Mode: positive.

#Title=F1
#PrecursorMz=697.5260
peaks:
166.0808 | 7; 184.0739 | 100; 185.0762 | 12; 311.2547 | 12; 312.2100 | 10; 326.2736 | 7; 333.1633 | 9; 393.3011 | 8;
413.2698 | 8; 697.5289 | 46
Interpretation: Best ion formula, uncertain: C39H74N2O6P+. tR 10.4 min.
Annotated peaks: 184.0739 C5H15NO4P+ | 697.5289 C39H74N2O6P+ precursor

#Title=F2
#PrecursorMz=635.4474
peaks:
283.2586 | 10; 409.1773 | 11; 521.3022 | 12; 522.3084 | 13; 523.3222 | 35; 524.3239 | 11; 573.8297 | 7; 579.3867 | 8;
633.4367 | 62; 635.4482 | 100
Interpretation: Precursor loses C4H8 to 579.3867. Tentative formulas, best first: C44H59O3+ (score 0.52, explains 54%). The first would be C44H58O3 as [M+H]+. Assuming C44H59O3+: main product ions: 579.3867 C40H51O3+, 523.3222 C36H43O3+, 521.3022 C36H41O3+, 409.1773 C28H25O3+. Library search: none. tR 11.4 min.

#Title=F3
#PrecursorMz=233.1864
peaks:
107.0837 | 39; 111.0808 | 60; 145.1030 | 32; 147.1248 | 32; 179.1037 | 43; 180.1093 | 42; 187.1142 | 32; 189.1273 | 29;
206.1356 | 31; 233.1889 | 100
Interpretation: Best ion formula, uncertain: C14H26NaO+. This ion alone may not settle the call. tR 9.0 min.

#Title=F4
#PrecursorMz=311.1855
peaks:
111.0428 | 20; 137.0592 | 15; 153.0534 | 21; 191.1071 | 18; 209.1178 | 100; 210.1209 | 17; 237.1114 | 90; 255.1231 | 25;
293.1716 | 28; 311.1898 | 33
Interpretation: Best ion formula, uncertain: C17H27O5+. tR 5.5 min.
Annotated peaks: 137.0592 C8H9O2+ loss of C9H18O3 | 191.1071 C12H15O2+ loss of C5H12O3 | 209.1178 C12H17O3+ loss of C5H10O2 | 237.1114 C13H17O4+ loss of C4H10O | 255.1231 C13H19O5+ loss of C4H8

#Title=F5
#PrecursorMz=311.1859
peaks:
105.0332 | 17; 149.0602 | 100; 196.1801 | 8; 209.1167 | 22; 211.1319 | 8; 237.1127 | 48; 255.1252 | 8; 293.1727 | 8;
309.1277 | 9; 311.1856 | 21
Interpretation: Best ion formula, uncertain: C17H27O5+. This spectrum alone may not be enough to confirm it. tR 6.9 min.
Annotated peaks: 105.0332 C7H5O+ | 149.0602 C9H9O2+ loss of C8H18O3 | 209.1167 C12H17O3+ loss of C5H10O2 | 211.1319 C12H19O3+ loss of C5H8O2 | 237.1127 C13H17O4+ loss of C4H10O | 255.1252 C13H19O5+ loss of C4H8 | 311.1856 C17H27O5+ precursor

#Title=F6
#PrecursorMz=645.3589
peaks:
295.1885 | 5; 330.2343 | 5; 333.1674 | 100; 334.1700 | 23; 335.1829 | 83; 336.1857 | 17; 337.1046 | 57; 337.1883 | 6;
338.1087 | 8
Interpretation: Tentative formulas, best first: C34H54NaO10+ (score 0.09, explains 95%). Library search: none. tR 6.1 min.

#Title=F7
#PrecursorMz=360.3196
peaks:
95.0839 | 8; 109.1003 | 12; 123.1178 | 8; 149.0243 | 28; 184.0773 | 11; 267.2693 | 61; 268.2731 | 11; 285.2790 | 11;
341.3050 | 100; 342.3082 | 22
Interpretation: Tentative formulas, best first: C19H42N3O3+ (score 0.57, explains 60%). The first would be C19H41N3O3 as [M+H]+. Assuming C19H42N3O3+: main product ions: 285.2790 C18H37O2+, 267.2693 C18H35O+, 123.1178 C9H15+, 109.1003 C8H13+. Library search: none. tR 9.9 min.

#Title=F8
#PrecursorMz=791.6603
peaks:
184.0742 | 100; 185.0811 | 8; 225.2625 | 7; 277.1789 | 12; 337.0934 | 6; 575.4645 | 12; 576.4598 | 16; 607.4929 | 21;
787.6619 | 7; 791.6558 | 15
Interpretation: Tentatively the lipid PC O-36:1 (C44H88NO7P, [M+NH4]+). tR 10.0 min.
Annotated peaks: 184.0742 C5H15NO4P+ | 185.0811 C9H13O4+ | 277.1789 C17H25O3+ | 791.6558 C44H92N2O7P+ precursor

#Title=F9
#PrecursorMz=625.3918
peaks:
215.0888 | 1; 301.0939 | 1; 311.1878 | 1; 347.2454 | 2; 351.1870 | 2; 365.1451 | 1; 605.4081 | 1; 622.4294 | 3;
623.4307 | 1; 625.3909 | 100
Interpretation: Composition C32H58NaO10+; not identified further. This ion alone may not settle the call. tR 7.6 min.

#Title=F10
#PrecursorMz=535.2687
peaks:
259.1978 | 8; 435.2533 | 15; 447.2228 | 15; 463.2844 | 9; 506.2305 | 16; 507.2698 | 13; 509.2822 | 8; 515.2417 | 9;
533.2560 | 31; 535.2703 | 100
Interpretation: No confident formula. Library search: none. tR 9.7 min.

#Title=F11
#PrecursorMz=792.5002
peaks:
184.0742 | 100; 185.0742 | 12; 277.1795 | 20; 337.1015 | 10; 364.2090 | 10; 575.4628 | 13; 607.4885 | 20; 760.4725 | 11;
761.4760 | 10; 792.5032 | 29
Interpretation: Likely the lipid PS 34:2;O2 (C40H74NO12P, [M+H]+). tR 9.9 min.
Annotated peaks: 184.0742 C5H15NO4P+ | 277.1795 C17H25O3+ | 364.2090 C27H26N+ | 607.4885 C37H68O4P+ loss of C3H7NO8 | 760.4725 C39H71NO11P+ loss of CH4O | 792.5032 C40H75NO12P+ precursor

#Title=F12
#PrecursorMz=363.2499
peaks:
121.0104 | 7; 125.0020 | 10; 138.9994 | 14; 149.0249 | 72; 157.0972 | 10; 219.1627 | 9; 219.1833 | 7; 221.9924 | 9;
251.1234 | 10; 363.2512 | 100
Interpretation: Likely Diheptyl phthalate, CCCCCCCOC(=O)c1ccccc1C(=O)OCCCCCCC or a close isomer (C22H34O4, [M+H]+). A better scan would help confirm this. tR 10.0 min.
Chance of each structure for C22H34O4 [M+H]+: Diheptyl phthalate, CCCCCCCOC(=O)c1ccccc1C(=O)OCCCCCCC, p=0.16 | 2-tetradecoxycarbonylbenzoic acid, CCCCCCCCCCCCCCOC(=O)c1ccccc1C(=O)O, p=0.04 | 2-O-nonyl 1-O-pentyl benzene-1,2-dicarboxylate, CCCCCCCCCOC(=O)c1ccccc1C(=O)OCCCCC, p=0.03 | Diisoheptyl phthalate, CC(C)CCCCOC(=O)c1ccccc1C(=O)OCCCCC(C)C, p=0.03 | something else, p=0.74
Annotated peaks: 149.0249 C8H5O3+ | 363.2512 C22H35O4+ precursor

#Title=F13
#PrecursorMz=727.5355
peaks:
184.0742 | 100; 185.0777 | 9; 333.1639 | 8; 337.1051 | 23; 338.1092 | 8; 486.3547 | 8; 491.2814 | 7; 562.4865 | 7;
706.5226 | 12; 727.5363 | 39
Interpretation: Best ion formula, uncertain: C40H76N2O7P+. tR 10.5 min.
Annotated peaks: 184.0742 C5H15NO4P+ | 486.3547 C23H53NO7P+ | 562.4865 C35H64NO4+ loss of C5H12NO3P | 727.5363 C40H76N2O7P+ precursor

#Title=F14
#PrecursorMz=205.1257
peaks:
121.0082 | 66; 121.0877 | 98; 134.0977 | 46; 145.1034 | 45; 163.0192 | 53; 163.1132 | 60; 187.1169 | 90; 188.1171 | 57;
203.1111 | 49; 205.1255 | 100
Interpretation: Small ions: 163.1132 C11H15O+. No confident formula. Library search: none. tR 5.2 min.

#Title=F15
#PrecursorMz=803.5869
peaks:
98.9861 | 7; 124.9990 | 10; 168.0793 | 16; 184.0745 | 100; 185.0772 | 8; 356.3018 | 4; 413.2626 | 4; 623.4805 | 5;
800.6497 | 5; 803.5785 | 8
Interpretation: Best ion formula, uncertain: C43H84N2O9P+. tR 9.7 min.
Annotated peaks: 168.0793 C5H15NO3P+

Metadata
Species: Tunicata
Acquired on: Bruker Maxis qTOF
Preparation in this study: Tunicate extracts analysed on a Bruker Maxis qTOF mass spectrometer.
Sample: material: tunicate extract; setting: South Africa marine collection; method: Bruker Maxis qTOF
Title: South African Tunicate Collection
